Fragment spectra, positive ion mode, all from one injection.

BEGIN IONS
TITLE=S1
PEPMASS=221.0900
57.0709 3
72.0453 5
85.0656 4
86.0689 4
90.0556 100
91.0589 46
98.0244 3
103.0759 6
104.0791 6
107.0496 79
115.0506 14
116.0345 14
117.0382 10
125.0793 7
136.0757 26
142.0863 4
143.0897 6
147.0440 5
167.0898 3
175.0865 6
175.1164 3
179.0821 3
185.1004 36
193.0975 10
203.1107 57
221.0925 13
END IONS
By mass alone: 116.0345 C4H6NO3+, 115.0506 C4H7N2O2+, 107.0496 C7H7O+, 103.0759 C5H11O2+, 90.0556 C3H8NO2+. Observed at 161 s.

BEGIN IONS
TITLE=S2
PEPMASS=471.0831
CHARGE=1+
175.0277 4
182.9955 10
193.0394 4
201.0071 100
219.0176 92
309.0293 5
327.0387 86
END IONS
Tentative formulas, best first: C19H20ClN2O10+ (score 0.10, explains 98%). Observed at 196 s.

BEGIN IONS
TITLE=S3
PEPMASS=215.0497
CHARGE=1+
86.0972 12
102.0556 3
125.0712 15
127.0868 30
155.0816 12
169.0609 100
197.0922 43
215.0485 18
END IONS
Best ion formula, uncertain: C8H11N2O3S+. Confidence 0.90. Observed at 183 s.

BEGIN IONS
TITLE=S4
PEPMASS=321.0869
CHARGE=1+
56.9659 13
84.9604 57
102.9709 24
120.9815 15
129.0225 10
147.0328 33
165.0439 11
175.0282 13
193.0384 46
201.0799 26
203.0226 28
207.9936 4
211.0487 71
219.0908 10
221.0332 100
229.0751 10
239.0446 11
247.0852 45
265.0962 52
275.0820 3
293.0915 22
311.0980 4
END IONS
Probably not a sample metabolite as such: calcium adduct ion, CaC11H21O8+. Confidence 0.76. Observed at 221 s.

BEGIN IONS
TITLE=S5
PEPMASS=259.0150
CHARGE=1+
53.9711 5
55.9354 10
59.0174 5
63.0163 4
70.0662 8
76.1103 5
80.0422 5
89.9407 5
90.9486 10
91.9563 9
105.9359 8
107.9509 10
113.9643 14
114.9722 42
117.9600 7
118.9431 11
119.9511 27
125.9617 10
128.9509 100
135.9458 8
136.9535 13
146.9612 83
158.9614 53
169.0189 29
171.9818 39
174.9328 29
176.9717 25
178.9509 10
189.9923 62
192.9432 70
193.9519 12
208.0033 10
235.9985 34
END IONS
Reads as inorganic or metal-containing ion. Confidence 0.80. Observed at 205 s.

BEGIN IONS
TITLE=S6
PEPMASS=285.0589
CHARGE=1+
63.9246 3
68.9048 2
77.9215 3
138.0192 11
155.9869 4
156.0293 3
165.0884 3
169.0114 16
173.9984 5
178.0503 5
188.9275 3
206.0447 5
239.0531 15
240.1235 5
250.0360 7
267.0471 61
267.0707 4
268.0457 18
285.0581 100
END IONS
Precursor loses H2O to 267.0471, CH2O2 to 239.0531. Ion C10H14NaO8+, likely [M+Na]+ of C10H14O8; structure open. Another ion of the same compound would help confirm this. Confidence 0.88. Observed at 165 s.

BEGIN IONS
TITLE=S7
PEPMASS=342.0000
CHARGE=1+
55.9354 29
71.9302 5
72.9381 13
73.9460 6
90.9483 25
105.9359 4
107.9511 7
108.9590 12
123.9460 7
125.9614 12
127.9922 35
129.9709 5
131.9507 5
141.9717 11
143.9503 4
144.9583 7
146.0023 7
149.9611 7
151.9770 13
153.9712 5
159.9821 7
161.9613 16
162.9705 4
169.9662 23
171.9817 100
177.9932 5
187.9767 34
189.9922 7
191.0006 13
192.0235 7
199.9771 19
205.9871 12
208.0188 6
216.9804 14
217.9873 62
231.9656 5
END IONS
Reads as inorganic or metal-containing ion. Confidence 0.80. Observed at 196 s.

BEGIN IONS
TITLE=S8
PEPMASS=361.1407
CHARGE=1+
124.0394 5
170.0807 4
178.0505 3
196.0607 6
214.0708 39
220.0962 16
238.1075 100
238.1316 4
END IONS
Best ion formula, uncertain: C18H21N2O6+. Confidence 0.61. Observed at 190 s.

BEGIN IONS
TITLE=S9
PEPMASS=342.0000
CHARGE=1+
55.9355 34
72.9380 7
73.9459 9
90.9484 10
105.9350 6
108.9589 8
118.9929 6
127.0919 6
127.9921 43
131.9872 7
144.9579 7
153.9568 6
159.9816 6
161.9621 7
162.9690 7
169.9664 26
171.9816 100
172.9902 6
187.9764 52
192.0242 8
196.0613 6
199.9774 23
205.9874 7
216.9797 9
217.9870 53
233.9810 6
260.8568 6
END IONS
Reads as inorganic or metal-containing ion. Confidence 0.80. Observed at 153 s.

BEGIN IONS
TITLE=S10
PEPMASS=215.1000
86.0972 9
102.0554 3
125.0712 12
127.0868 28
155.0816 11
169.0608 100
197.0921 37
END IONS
By mass alone: 169.0608 C7H9N2O3+, 86.0972 C5H12N+. Observed at 184 s.

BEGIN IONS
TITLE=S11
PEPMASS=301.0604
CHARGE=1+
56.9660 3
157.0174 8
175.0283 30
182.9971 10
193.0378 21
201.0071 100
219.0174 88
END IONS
Tentative formulas, best first: C12H14ClN2O5+ (score 0.24, explains 79%). Observed at 198 s.

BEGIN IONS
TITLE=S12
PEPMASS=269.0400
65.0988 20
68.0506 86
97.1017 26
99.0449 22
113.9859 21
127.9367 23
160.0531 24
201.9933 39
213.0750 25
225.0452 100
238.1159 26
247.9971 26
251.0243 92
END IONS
By mass alone: 99.0449 C5H7O2+, 68.0506 C4H6N+. Observed at 142 s.

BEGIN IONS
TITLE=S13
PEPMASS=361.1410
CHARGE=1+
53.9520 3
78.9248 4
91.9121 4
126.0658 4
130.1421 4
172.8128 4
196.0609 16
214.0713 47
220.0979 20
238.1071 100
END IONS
Best ion formula, uncertain: C18H21N2O6+. Confidence 0.61. Observed at 133 s.

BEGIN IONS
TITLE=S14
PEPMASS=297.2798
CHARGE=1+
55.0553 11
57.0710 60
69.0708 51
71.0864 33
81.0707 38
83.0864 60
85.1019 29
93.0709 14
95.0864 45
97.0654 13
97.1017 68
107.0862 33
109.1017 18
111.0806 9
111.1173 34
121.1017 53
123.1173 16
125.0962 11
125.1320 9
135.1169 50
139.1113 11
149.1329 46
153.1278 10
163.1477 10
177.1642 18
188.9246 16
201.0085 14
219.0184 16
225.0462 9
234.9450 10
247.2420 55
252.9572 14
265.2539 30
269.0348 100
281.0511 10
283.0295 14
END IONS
Precursor loses CH4O to 265.2539. Ion formula C19H37O2+; adduct and structure open. Likely class: Fatty Acyls. Confidence 1.00. Observed at 155 s.

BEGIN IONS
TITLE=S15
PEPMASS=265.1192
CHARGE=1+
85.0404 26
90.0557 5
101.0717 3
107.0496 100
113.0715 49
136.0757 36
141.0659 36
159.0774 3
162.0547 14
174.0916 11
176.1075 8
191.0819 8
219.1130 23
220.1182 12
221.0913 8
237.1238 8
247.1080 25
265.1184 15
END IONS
Precursor loses H2O to 247.1080, CH2O2 to 219.1130, C5H7NO3 to 136.0757. [M+H]+ of C13H16N2O4; a weak lead is CC(O)C1NC(=O)C(Cc2ccc(O)cc2)NC1=O or something close to it. Likely class: Carboxylic acids and derivatives. Confidence 0.59. Observed at 170 s.
Structure candidates for C13H16N2O4 [M+H]+, most likely first: CC(O)C1NC(=O)C(Cc2ccc(O)cc2)NC1=O 59% | O=C1NC(Cc2ccc(O)cc2)C(=O)NC1CCO (in silico) 4% | not listed 37%

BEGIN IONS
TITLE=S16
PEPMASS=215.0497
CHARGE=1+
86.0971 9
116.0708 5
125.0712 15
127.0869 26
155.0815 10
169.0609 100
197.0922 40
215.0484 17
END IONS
Best ion formula, uncertain: C8H11N2O3S+. Confidence 0.90. Observed at 133 s.

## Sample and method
Organism or sample type: Streptomyces coelicolor
Acquired on: Diones UltiMate 3000
Preparation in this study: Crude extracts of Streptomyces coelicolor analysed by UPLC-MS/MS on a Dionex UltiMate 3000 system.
Dataset: Streptomyces data August 2019
Accession: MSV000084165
